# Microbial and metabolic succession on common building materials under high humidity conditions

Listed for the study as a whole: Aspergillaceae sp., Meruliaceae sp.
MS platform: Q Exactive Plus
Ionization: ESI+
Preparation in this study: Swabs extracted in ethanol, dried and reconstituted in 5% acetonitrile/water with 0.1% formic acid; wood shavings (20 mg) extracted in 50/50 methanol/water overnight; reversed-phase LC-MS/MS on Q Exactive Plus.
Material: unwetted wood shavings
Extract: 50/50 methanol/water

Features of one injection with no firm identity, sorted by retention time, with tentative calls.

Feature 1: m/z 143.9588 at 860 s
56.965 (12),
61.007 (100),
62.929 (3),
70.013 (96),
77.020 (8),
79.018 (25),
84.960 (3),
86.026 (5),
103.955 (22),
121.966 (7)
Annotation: Reads as inorganic or metal-containing ion. A better scan would help confirm this. Confidence 0.78.

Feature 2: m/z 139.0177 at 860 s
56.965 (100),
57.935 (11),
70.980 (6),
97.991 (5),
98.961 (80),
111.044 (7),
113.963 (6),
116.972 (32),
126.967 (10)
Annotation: Reads as inorganic or metal-containing ion. Confidence 0.80.

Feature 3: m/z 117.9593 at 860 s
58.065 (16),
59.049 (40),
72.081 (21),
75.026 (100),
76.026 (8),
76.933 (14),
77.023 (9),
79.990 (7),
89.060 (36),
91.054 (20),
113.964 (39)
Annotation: Formula: undetermined. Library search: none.

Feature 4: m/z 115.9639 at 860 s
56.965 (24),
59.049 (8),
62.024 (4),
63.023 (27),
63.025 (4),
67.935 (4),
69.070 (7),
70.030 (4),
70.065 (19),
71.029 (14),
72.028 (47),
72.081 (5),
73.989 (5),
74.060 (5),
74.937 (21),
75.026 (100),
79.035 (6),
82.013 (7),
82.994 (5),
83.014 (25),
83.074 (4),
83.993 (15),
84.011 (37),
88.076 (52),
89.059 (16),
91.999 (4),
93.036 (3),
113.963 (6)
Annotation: Formula: undetermined. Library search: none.

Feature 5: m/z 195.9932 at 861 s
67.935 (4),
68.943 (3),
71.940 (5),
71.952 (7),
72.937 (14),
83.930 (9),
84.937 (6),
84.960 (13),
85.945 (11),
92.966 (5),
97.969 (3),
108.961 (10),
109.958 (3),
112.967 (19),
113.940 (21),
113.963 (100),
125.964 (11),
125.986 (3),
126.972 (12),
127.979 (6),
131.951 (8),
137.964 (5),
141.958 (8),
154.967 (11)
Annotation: Reads as inorganic or metal-containing ion. Confidence 0.80.

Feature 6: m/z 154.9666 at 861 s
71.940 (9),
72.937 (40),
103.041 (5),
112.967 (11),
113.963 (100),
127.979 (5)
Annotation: Reads as inorganic or metal-containing ion. Confidence 0.80.

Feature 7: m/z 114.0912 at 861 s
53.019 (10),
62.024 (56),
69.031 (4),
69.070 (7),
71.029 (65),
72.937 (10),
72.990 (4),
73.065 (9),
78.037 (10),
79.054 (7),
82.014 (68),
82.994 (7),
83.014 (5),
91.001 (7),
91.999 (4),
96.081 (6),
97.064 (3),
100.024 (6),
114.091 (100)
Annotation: The ion is C6H12NO+. Some main peaks are unassigned, so the spectrum may be mixed.

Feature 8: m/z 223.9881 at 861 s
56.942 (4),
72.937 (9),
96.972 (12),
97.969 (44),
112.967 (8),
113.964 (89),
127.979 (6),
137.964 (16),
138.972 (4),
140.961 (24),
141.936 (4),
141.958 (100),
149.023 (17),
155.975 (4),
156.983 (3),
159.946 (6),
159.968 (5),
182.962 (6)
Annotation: Reads as inorganic or metal-containing ion. Confidence 0.80.

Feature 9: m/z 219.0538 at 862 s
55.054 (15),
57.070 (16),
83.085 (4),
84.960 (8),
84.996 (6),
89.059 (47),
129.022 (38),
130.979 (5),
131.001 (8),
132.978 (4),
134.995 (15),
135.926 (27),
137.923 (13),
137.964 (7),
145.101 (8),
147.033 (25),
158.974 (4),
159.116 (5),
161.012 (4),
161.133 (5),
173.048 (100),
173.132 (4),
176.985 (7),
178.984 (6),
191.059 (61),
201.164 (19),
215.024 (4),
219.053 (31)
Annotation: Probably not a sample metabolite as such: calcium adduct ion, CaC8H14NO2Na+. Confidence 0.72.

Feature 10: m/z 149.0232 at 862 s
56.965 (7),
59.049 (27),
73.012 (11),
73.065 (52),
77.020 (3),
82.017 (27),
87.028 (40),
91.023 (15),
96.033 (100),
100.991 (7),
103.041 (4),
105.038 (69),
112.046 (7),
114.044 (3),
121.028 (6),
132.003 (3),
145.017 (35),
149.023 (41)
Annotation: Tentative composition C8H5O3+. A better scan would help confirm this. Some main peaks are unassigned, so the spectrum may be mixed.

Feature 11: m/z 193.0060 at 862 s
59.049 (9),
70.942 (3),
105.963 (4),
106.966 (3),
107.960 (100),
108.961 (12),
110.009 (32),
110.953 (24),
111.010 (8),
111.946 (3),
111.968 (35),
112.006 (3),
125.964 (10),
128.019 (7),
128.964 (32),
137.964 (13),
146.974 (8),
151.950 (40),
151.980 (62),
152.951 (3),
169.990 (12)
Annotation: Reads as inorganic or metal-containing ion. Confidence 0.80.

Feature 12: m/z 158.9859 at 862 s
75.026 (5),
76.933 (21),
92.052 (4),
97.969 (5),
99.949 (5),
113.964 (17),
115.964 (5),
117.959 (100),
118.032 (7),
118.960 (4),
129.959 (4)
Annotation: Reads as inorganic or metal-containing ion. Confidence 0.80.

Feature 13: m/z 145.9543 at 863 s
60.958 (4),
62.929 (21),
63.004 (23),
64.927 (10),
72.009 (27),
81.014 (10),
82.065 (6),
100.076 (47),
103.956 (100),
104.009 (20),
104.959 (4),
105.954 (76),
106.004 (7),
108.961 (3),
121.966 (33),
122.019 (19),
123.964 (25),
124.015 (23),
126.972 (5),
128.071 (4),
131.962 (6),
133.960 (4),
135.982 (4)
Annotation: Reads as inorganic or metal-containing ion. Confidence 0.80.

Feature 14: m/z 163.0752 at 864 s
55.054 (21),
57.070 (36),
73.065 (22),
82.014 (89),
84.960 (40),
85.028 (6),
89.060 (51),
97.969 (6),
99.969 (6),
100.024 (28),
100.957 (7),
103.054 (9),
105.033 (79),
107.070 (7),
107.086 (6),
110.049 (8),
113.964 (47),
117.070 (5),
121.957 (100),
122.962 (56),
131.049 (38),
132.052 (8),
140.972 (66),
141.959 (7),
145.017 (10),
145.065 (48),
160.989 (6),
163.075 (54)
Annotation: Likely formula C10H10O2 ([M+H]+, ion C10H11O2+). Some main peaks are unassigned, so the spectrum may be mixed.

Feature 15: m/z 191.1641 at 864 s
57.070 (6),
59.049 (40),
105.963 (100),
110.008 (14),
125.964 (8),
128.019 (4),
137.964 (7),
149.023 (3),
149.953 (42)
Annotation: Likely formula C10H22O3 ([M+H]+, ion C10H23O3+). Some main peaks are unassigned, so the spectrum may be mixed.

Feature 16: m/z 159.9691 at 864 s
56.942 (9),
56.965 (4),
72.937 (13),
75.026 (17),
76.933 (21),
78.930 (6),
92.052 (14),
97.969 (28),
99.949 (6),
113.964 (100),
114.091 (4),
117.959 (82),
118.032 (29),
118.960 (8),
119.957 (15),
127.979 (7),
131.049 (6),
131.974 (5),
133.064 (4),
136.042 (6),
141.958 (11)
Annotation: Reads as inorganic or metal-containing ion. Confidence 0.80.

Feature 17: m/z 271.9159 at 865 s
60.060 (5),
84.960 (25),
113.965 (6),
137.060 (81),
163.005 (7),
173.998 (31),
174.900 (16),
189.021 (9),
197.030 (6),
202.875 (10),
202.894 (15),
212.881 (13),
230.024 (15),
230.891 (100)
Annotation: Reads as inorganic or metal-containing ion. A better scan would help confirm this. Confidence 0.78.

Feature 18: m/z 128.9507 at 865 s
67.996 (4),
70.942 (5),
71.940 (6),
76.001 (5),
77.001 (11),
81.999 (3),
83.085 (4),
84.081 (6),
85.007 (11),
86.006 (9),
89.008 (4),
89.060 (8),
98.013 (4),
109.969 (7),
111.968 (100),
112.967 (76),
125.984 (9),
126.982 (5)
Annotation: Formula: undetermined. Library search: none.

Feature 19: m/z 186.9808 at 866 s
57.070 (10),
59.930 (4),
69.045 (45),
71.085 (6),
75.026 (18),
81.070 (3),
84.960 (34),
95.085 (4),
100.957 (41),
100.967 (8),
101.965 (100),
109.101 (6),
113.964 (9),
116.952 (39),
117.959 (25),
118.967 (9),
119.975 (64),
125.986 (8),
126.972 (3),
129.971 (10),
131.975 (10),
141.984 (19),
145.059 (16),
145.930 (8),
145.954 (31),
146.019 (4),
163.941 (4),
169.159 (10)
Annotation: Reads as inorganic or metal-containing ion. Confidence 0.80.
